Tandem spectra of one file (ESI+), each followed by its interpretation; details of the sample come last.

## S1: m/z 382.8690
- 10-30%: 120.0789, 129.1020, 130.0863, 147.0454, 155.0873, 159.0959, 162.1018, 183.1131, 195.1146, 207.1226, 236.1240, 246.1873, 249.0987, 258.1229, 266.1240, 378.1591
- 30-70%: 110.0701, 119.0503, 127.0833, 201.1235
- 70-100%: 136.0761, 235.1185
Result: Low-mass fragments fit 162.1018 C9H12N3+, 130.0863 C6H12NO2+, 129.1020 C6H13N2O+, 110.0701 C5H8N3+. Commonly read as 110.0701 (histidine immonium), though other structures fit. Formula: undetermined. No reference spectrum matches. It comes off at 3.0 min.

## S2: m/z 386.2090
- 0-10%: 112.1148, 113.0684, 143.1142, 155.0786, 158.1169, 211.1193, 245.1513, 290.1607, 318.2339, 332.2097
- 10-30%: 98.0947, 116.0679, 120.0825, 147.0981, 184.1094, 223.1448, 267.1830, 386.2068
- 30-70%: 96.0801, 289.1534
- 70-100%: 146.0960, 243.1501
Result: Low-mass fragments fit 158.1169 C8H16NO2+, 146.0960 C10H12N+, 96.0801 C6H10N+. Formula: undetermined. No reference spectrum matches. It comes off at 3.1 min.

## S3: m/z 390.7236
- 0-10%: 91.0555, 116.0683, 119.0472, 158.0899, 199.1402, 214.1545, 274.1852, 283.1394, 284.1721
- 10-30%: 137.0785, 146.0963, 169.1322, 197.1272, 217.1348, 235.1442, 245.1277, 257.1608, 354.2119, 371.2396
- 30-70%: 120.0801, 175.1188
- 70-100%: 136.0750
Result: Low-mass fragments fit 146.0963 C10H12N+, 120.0801 C8H10N+. Commonly read as 120.0801 (phenylalanine immonium), though other structures fit. Formula: undetermined. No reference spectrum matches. It comes off at 3.2 min.

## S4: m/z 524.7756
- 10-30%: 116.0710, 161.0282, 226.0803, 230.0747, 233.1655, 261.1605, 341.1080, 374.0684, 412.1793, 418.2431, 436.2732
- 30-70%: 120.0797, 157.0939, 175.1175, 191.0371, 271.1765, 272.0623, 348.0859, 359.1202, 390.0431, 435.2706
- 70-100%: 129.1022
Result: Low-mass fragments fit 129.1022 C6H13N2O+, 120.0797 C8H10N+. Commonly read as 120.0797 (phenylalanine immonium), though other structures fit. Formula: undetermined. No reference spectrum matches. It comes off at 3.2 min.

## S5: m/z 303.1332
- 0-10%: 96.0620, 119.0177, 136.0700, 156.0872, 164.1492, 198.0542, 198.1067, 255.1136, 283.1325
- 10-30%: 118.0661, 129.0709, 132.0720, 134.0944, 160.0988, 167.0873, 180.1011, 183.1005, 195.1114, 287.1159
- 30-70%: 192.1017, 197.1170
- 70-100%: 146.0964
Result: Ion formula probably C16H19N2O4+. Confidence 0.78. It comes off at 3.5 min.
Peak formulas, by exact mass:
m/z 146.0964 C10H12N+ (C6H7NO4 lost)
m/z 160.0988 C10H12N2+•
m/z 180.1011 C10H14NO2+ (C6H5NO2 lost)
m/z 183.1005 C10H15O3+ (C6H4N2O lost)
m/z 192.1017 C11H14NO2+ (C5H5NO2 lost)
m/z 195.1114 C10H15N2O2+ (C6H4O2 lost)
m/z 198.0542 C12H8NO2+ (C4H11NO2 lost)

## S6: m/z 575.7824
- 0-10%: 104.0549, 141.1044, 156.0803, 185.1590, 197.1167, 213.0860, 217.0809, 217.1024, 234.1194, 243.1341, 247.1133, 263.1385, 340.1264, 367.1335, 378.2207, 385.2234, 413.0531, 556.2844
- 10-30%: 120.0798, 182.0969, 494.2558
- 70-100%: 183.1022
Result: Low-mass fragments fit 156.0803 C11H10N+, 120.0798 C8H10N+. Commonly read as 120.0798 (phenylalanine immonium), though other structures fit. Formula: undetermined. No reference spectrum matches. It comes off at 3.6 min.

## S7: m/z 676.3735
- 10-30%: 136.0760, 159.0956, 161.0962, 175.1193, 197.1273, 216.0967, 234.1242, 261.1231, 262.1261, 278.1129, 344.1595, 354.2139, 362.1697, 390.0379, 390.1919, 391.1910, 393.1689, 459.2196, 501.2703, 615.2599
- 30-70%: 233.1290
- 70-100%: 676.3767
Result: Formula: undetermined. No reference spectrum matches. It comes off at 3.9 min.

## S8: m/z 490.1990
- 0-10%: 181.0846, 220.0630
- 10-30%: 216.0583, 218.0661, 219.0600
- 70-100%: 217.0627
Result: Ranked ion formulas (unconfirmed): C24H32N3O6S+ 0.23. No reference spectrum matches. It comes off at 6.4 min.

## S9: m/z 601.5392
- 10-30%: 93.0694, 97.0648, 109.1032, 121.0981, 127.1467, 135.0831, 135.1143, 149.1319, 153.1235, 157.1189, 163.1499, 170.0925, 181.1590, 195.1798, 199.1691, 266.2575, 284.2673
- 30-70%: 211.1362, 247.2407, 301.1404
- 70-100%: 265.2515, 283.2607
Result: Ion formula probably C36H73O6+. Confidence 0.64. It comes off at 7.1 min.
Peak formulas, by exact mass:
m/z 93.0694 C7H9+
m/z 97.0648 C6H9O+
m/z 127.1467 C9H19+
m/z 149.1319 C11H17+
m/z 199.1691 C12H23O2+
m/z 247.2407 C18H31+
m/z 265.2515 C18H33O+
m/z 283.2607 C18H35O2+

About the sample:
Organism: Mus musculus
MS platform: impact
This injection: health: healthy; material: caecum tissue; extract: methanol-water (1:1); method: C18 RP-UHPLC, Bruker Maxis Impact, positive ESI
Study: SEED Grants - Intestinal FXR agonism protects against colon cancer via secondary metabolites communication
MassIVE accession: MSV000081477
